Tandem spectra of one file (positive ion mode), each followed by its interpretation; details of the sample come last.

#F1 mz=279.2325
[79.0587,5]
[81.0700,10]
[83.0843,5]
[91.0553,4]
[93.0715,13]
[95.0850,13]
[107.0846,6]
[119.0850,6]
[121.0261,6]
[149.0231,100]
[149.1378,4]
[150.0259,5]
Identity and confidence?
Composition C18H31O2+; not identified further. This ion alone may not settle the call. Much of the strong signal is not assigned to this ion. It comes off at 449 s.

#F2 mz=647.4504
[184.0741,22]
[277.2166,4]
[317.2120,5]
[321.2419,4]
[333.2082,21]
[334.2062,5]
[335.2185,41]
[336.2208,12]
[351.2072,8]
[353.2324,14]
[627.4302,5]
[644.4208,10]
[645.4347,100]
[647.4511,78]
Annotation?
Ion formula probably C36H64NaO8+. This spectrum alone may not be enough to confirm it. It comes off at 481 s.

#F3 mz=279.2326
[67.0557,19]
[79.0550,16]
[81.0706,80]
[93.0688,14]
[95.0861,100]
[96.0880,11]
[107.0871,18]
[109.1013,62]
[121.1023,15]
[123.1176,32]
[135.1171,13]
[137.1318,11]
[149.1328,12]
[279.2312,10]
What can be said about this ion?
Probably FA 18:3, C18H30O2, as [M+H]+. Estimated probability 0.82. It comes off at 492 s.
Peaks: 279.2312 = C18H31O2+ (precursor); 149.1328 = C11H17+; 137.1318 = C10H17+; 135.1171 = C10H15+; 123.1176 = C9H15+; 121.1023 = C9H13+; 109.1013 = C8H13+; 95.0861 = C7H11+; 81.0706 = C6H9+; 79.0550 = C6H7+

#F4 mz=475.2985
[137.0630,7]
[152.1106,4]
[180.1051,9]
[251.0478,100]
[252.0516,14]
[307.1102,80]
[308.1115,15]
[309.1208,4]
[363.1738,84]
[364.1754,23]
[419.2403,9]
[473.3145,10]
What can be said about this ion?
Ion C28H44O4P+, likely [M+H]+ of C28H43O4P; structure open. Estimated probability 0.90. It comes off at 495 s.
Peaks: 363.1738 = C20H28O4P+; 307.1102 = C16H20O4P+
Chance of each structure for C28H43O4P [M+H]+: bis(2,4-ditert-butylphenyl) hydrogen phosphate, CC(C)(C)c1ccc(OP(=O)(O)Oc2ccc(C(C)(C)C)cc2C(C)(C)C)c(C(C)(C)C)c1 (30%); bis(2,6-ditert-butylphenyl) hydrogen phosphate, CC(C)(C)c1cccc(C(C)(C)C)c1OP(=O)(O)Oc1c(C(C)(C)C)cccc1C(C)(C)C (7%); CC(C)(C)CC(C)(C)c1ccc(OP(=O)(O)Oc2ccc(C(C)(C)CC(C)(C)C)cc2)cc1 (4%); bis(3,5-ditert-butylphenyl) hydrogen phosphate, CC(C)(C)c1cc(OP(=O)(O)Oc2cc(C(C)(C)C)cc(C(C)(C)C)c2)cc(C(C)(C)C)c1 (3%); none of these (56%)

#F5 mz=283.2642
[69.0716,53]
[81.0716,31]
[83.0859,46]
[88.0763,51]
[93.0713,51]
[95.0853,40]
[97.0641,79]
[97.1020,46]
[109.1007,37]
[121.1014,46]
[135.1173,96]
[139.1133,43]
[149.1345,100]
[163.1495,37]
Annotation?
Composition C18H35O2+; not identified further. This scan alone may not settle the call. It comes off at 541 s.

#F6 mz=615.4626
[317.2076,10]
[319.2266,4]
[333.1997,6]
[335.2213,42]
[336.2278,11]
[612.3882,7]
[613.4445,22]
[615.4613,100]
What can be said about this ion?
Ion formula probably C36H64NaO6+. Estimated probability 0.56. It comes off at 565 s.
Peaks: 615.4613 = C36H64NaO6+ (precursor); 317.2076 = C18H30NaO3+

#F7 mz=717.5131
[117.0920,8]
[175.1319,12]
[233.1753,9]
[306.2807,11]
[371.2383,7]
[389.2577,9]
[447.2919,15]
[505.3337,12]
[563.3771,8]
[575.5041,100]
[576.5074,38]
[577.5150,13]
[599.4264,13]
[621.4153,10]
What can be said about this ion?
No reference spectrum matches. No formula scored well. By mass alone: 117.0920 C6H13O2+. It comes off at 580 s.

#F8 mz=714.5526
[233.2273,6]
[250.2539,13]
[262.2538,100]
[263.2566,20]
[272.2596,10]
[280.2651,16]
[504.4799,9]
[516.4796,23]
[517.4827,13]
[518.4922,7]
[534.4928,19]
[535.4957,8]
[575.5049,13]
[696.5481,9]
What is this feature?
A weak lead: HexCer 34:2;O3, C40H75NO9, [M+H]+. Estimated probability 0.53. It comes off at 596 s.
Peaks: 575.5049 = C37H67O4+; 518.4922 = C34H64NO2+; 517.4827 = C31H65O5+; 516.4796 = C34H62NO2+; 504.4799 = C33H62NO2+; 280.2651 = C18H34NO+; 272.2596 = C16H34NO2+; 262.2538 = C18H32N+; 250.2539 = C17H32N+; 233.2273 = C17H29+

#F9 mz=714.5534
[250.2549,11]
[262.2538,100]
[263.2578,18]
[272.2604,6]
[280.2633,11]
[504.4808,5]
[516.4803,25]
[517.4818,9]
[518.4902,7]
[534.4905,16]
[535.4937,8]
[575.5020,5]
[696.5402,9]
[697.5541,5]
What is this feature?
A weak lead: HexCer 34:2;O3, C40H75NO9, [M+H]+. Estimated probability 0.53. It comes off at 598 s.
Peaks: 696.5402 = C40H74NO8+; 575.5020 = C37H67O4+; 534.4905 = C34H64NO3+; 518.4902 = C34H64NO2+; 516.4803 = C34H62NO2+; 504.4808 = C33H62NO2+; 280.2633 = C18H34NO+; 272.2604 = C16H34NO2+; 262.2538 = C18H32N+; 250.2549 = C17H32N+

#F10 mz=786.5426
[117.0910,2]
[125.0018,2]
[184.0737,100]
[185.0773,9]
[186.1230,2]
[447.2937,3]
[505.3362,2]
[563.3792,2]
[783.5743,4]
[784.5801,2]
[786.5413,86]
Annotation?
Ion formula probably C46H77NO7P+. This ion alone may not settle the call. Estimated probability 0.61. It comes off at 607 s.
Peaks: 786.5413 = C46H77NO7P+ (precursor); 184.0737 = C5H15NO4P+

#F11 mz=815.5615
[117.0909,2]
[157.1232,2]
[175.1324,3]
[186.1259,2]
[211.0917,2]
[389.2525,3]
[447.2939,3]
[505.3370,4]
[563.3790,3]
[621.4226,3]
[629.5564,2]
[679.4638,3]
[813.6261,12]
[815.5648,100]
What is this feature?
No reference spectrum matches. No formula scored well. By mass alone: 157.1232 C9H17O2+. It comes off at 613 s.

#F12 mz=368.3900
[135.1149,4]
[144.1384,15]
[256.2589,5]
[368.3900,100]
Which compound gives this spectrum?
Composition C24H50NO+; not identified further. Estimated probability 0.92. It comes off at 619 s.
Peaks: 368.3900 = C24H50NO+ (precursor); 144.1384 = C8H18NO+
Chance of each structure: cethexonium, CCCCCCCCCCCCCCCC[N+](C)(C)C1CCCCC1O as [M]+ (30%); 14-methyl-N-octylpentadecanamide, CCCCCCCCNC(=O)CCCCCCCCCCCCC(C)C as [M+H]+ (9%); N-octylhexadecanamide, CCCCCCCCCCCCCCCC(=O)NCCCCCCCC as [M+H]+ (7%); none of these (54%)

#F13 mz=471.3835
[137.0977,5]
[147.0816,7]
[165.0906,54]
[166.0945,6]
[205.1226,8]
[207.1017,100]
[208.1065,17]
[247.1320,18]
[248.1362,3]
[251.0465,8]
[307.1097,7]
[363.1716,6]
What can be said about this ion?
Ion C31H51O3+, likely [M+H]+ of C31H50O3; structure open. Estimated probability 0.72. It comes off at 626 s.
Peaks: 247.1320 = C15H19O3+; 207.1017 = C12H15O3+; 205.1226 = C13H17O2+; 165.0906 = C10H13O2+; 147.0816 = C10H11O+
Chance of each structure for C31H50O3 [M+H]+: CCCCCCCCCCCCCC=CCC1(C)CCc2c(C)c(OC(C)=O)c(C)c(C)c2O1 (10%); CC(=O)Oc1c(C)c(C)c2c(c1C)CCC(C)(C=CCC(C)CCCC(C)CCCC(C)C)O2 (in silico) (8%); none of these (82%)

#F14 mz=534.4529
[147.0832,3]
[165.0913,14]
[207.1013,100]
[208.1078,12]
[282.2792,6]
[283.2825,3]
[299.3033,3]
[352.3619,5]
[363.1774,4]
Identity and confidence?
Ion formula probably C33H60NO4+. Estimated probability 0.56. It comes off at 627 s.
Peaks: 282.2792 = C18H36NO+; 207.1013 = C12H15O3+; 165.0913 = C10H13O2+

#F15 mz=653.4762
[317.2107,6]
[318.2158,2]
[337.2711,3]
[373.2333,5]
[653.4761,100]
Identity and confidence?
Ion formula probably C39H66NaO6+. It comes off at 634 s.
Peaks: 653.4761 = C39H66NaO6+ (precursor); 373.2333 = C21H34NaO4+; 337.2711 = C19H38NaO3+

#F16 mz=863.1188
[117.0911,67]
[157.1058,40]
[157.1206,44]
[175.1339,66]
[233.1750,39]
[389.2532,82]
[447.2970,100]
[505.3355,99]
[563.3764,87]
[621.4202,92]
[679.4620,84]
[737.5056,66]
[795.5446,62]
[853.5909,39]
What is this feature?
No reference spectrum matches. No formula scored well. It comes off at 638 s.

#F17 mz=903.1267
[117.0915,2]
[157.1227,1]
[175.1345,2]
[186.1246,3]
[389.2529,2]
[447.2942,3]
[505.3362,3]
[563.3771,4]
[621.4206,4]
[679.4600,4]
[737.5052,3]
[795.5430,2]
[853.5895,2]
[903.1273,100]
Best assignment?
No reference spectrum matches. No formula scored well. By mass alone: 117.0915 C6H13O2+. It comes off at 656 s.

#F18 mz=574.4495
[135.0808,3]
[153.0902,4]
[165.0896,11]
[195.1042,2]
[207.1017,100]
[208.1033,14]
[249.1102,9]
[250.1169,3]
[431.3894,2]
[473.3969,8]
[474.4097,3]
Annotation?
Ion C35H60NO5+, likely [M+NH4]+ of C35H56O5; structure open. This scan alone may not settle the call. Estimated probability 0.91. It comes off at 662 s.
Peaks: 473.3969 = C31H53O3+; 207.1017 = C12H15O3+

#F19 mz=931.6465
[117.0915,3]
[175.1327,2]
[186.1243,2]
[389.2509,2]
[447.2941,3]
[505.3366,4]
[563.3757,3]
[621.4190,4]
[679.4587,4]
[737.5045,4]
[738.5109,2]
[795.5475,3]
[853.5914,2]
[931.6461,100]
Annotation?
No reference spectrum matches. No formula scored well. By mass alone: 117.0915 C6H13O2+. It comes off at 665 s.

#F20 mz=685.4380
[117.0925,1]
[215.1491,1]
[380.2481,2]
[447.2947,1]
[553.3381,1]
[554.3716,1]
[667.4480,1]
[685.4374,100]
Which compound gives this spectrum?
Ion formula probably C37H67O7P2+. This scan alone may not settle the call. Estimated probability 0.74. It comes off at 704 s.
Peaks: 685.4374 = C37H67O7P2+ (precursor); 380.2481 = C22H37O3P+•

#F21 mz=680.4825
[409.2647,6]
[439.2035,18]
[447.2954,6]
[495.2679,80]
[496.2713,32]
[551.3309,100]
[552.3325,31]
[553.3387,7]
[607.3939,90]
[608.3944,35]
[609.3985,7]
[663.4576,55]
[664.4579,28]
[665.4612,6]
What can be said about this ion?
[M+NH4]+ of C42H63O4P, probably Tris(2,4-di-tert-butylphenyl)phosphate, CC(C)(C)c1ccc(OP(=O)(Oc2ccc(C(C)(C)C)cc2C(C)(C)C)Oc2ccc(C(C)(C)C)cc2C(C)(C)C)c(C(C)(C)C)c1. Class: Organic phosphoric acids and derivatives. Estimated probability 0.79. It comes off at 707 s.
Peaks: 664.4579 = C42H65O4P+•; 663.4576 = C42H64O4P+; 607.3939 = C38H56O4P+; 551.3309 = C34H48O4P+; 495.2679 = C30H40O4P+; 439.2035 = C26H32O4P+
Chance of each structure for C42H63O4P [M+NH4]+: Tris(2,4-di-tert-butylphenyl)phosphate, CC(C)(C)c1ccc(OP(=O)(Oc2ccc(C(C)(C)C)cc2C(C)(C)C)Oc2ccc(C(C)(C)C)cc2C(C)(C)C)c(C(C)(C)C)c1 (79%); none of these (21%)

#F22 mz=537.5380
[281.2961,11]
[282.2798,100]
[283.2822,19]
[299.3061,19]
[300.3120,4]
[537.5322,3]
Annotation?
Tentatively N-[2-(hexadecanoylamino)ethyl]hexadecanamide, CCCCCCCCCCCCCCCC(=O)NCCNC(=O)CCCCCCCCCCCCCCC or a related isomer (C34H68N2O2, [M+H]+). Estimated probability 0.68. It comes off at 716 s.
Peaks: 537.5322 = C34H69N2O2+ (precursor); 299.3061 = C18H39N2O+; 282.2798 = C18H36NO+; 281.2961 = C18H37N2+
Chance of each structure for C34H68N2O2 [M+H]+: N-[2-(hexadecanoylamino)ethyl]hexadecanamide, CCCCCCCCCCCCCCCC(=O)NCCNC(=O)CCCCCCCCCCCCCCC (68%); none of these (32%)

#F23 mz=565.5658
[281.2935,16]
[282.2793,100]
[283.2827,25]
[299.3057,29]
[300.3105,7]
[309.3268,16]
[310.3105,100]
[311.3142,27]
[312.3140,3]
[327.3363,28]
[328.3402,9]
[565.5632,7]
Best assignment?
[M+H]+ of C36H72N2O2; probably N-[2-(hexadecanoylamino)ethyl]octadecanamide, CCCCCCCCCCCCCCCCCC(=O)NCCNC(=O)CCCCCCCCCCCCCCC or a near isomer. Class: Fatty Acyls. Estimated probability 0.73. It comes off at 785 s.
Peaks: 565.5632 = C36H73N2O2+ (precursor); 327.3363 = C20H43N2O+; 310.3105 = C20H40NO+; 309.3268 = C20H41N2+; 299.3057 = C18H39N2O+; 282.2793 = C18H36NO+; 281.2935 = C18H37N2+
Chance of each structure for C36H72N2O2 [M+H]+: N-[2-(hexadecanoylamino)ethyl]octadecanamide, CCCCCCCCCCCCCCCCCC(=O)NCCNC(=O)CCCCCCCCCCCCCCC (73%); none of these (27%)

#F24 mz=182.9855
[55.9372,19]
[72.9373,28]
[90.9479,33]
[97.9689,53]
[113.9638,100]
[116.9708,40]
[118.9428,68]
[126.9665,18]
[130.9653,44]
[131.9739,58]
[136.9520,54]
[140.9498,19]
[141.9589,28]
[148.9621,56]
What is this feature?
Reads as inorganic or metal-containing ion. Estimated probability 0.80. It comes off at 803 s.

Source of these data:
Source given for the study: food metagenome
Acquired on: maXis
Material: Grain_mixtures_zoo_foods_soy_base
Method: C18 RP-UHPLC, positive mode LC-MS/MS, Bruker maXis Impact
Food description: High Cu herbivore pellet
Extract: ethanol
Dataset: GFOP - Food - Plate22 grain complex
Tags: Global FoodOmics, GFOP, grain, complex, metabolome, microbiome
